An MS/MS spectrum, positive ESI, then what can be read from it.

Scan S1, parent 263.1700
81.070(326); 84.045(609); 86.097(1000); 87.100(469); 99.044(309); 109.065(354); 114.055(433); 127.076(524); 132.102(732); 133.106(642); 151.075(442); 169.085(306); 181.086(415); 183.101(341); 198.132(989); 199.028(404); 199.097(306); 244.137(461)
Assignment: Small ions: 114.055 C5H8NO2+, 86.097 C5H12N+, 84.045 C4H6NO+. Possible markers: 86.097 (leucine or isoleucine immonium), 84.045 (glutamate or glutamine fragment). Elutes at 0.7 min.

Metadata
Sample origin: Homo sapiens
Mass spectrometer: Q Exactive
Sample: clinical group: healthy; method: C18 positive ESI, Q Exactive; extract: ethanol-water (9:1); material: vagina
Data set: Amerindians UrbanizationGradient
MassIVE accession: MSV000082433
